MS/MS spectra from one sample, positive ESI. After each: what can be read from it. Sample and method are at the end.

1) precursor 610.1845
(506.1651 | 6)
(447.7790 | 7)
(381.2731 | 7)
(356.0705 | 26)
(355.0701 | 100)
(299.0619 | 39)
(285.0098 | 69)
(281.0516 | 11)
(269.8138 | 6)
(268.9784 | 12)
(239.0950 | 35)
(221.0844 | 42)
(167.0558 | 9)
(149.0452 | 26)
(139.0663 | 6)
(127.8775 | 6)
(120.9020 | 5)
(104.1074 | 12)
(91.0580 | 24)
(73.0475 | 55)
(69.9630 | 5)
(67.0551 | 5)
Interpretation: Fragments with one fitting formula: 149.0452 C5H9O5+, 104.1074 C5H14NO+. No confident formula. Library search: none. tR 3966 s.

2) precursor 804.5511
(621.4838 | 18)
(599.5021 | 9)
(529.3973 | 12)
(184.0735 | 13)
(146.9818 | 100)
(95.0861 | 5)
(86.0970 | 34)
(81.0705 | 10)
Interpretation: Fragments with one fitting formula: 86.0970 C5H12N+, 81.0705 C6H9+. No confident formula. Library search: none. tR 3888 s.

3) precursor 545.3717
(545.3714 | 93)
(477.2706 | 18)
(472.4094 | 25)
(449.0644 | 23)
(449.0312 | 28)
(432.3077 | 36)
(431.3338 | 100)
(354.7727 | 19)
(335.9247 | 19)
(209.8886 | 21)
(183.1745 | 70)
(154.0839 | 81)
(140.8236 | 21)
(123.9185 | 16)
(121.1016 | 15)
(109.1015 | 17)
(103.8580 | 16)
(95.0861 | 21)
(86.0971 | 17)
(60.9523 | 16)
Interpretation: Fragments with one fitting formula: 121.1016 C9H13+, 109.1015 C8H13+, 95.0861 C7H11+. No confident formula. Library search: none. tR 3848 s.

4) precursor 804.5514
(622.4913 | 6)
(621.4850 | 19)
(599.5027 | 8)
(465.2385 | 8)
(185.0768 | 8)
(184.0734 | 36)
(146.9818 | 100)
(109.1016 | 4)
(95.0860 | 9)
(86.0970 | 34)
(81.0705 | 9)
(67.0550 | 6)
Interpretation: Fragments with one fitting formula: 95.0860 C7H11+, 86.0970 C5H12N+. No confident formula. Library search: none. tR 3929 s.

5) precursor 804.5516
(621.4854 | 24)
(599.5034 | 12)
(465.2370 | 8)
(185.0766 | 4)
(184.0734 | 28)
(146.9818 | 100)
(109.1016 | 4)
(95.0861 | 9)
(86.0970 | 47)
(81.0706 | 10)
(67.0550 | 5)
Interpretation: Fragments with one fitting formula: 95.0861 C7H11+, 86.0970 C5H12N+. No confident formula. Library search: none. tR 3970 s.

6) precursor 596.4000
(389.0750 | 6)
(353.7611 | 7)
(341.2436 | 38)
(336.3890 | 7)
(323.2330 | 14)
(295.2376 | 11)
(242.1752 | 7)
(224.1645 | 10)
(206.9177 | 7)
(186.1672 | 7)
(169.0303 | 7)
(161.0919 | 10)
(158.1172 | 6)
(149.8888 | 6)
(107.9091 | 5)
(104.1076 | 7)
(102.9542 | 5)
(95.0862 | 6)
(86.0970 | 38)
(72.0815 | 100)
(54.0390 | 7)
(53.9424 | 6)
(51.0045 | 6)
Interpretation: Fragments with one fitting formula: 161.0919 C6H13N2O3+, 104.1076 C5H14NO+, 86.0970 C5H12N+. Possible markers: 86.0970 (leucine or isoleucine immonium). No confident formula. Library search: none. tR 3990 s.

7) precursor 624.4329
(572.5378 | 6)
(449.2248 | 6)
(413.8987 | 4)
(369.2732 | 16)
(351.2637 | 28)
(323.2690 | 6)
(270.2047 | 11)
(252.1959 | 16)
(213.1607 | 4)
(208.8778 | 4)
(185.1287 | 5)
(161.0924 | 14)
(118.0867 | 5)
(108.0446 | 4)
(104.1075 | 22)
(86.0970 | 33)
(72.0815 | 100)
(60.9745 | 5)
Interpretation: Fragments with one fitting formula: 161.0924 C6H13N2O3+, 104.1075 C5H14NO+, 86.0970 C5H12N+. Possible markers: 104.1075 (choline), 86.0970 (leucine or isoleucine immonium). No confident formula. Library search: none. tR 3873 s.

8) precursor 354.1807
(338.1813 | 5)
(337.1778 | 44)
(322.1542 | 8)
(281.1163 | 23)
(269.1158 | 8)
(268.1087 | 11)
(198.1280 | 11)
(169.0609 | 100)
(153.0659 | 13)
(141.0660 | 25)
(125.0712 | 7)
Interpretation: Fragments with one fitting formula: 169.0609 C7H9N2O3+, 153.0659 C7H9N2O2+, 141.0660 C6H9N2O2+, 125.0712 C6H9N2O+. No confident formula. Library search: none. tR 3874 s.

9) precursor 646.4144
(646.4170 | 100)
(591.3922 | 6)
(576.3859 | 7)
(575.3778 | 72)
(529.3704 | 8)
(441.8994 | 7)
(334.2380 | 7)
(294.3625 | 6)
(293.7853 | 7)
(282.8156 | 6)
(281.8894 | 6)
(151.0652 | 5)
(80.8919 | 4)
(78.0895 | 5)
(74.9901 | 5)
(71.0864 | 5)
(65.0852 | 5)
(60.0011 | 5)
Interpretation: No confident formula. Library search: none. tR 3899 s.

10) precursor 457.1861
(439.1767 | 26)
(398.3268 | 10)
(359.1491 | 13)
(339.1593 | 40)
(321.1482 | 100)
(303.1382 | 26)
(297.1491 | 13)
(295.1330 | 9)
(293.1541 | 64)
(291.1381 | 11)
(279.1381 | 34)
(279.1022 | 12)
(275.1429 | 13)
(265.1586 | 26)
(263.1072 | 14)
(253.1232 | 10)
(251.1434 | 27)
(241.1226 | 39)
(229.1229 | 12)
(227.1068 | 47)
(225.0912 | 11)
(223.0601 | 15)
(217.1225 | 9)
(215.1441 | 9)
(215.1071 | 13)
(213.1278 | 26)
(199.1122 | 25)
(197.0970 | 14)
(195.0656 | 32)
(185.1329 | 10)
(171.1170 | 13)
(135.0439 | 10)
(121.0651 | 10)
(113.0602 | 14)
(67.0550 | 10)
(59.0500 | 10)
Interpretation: Reads as calcium adduct ion (CaC16H35NO11+). tR 3973 s.

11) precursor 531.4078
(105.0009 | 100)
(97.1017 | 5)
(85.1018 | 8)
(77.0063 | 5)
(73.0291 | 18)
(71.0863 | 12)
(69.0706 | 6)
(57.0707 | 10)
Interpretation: Fragments with one fitting formula: 97.1017 C7H13+, 85.1018 C6H13+. No confident formula. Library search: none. tR 3904 s.

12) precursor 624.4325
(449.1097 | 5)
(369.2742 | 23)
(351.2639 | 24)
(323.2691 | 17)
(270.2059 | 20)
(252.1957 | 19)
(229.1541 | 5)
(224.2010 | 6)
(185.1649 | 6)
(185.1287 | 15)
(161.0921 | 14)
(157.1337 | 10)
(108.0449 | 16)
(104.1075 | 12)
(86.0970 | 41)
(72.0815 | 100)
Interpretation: Fragments with one fitting formula: 161.0921 C6H13N2O3+, 157.1337 C8H17N2O+, 108.0449 C6H6NO+, 104.1075 C5H14NO+, 86.0970 C5H12N+. Possible markers: 86.0970 (leucine or isoleucine immonium). No confident formula. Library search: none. tR 3990 s.

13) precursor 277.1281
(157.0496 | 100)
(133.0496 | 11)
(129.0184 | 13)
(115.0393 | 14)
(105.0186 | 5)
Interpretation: Fragments with one fitting formula: 157.0496 C7H9O4+, 133.0496 C5H9O4+, 129.0184 C5H5O4+, 115.0393 C5H7O3+. No confident formula. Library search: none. tR 3881 s.

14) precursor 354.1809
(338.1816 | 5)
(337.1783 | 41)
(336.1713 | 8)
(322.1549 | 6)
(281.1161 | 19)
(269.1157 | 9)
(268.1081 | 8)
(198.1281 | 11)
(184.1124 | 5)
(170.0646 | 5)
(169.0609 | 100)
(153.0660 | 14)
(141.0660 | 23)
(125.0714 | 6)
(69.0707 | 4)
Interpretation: Fragments with one fitting formula: 169.0609 C7H9N2O3+, 153.0660 C7H9N2O2+, 141.0660 C6H9N2O2+, 125.0714 C6H9N2O+. No confident formula. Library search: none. tR 4002 s.

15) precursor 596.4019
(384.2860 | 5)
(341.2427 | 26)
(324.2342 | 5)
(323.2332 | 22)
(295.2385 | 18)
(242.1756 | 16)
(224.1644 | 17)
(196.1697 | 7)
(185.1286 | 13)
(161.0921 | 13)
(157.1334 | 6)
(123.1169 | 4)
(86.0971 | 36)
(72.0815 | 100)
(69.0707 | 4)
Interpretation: Fragments with one fitting formula: 161.0921 C6H13N2O3+, 157.1334 C8H17N2O+. No confident formula. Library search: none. tR 3872 s.

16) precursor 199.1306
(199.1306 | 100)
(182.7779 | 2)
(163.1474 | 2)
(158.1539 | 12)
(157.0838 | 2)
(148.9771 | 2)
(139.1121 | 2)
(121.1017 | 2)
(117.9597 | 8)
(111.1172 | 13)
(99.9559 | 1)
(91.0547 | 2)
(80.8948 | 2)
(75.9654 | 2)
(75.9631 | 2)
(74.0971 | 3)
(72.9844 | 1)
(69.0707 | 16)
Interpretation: No confident formula. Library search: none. tR 3860 s.

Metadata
Organism or sample type: Aspergillus terreus
MS platform: Q Exactive
Title: FAC-MS A terreus
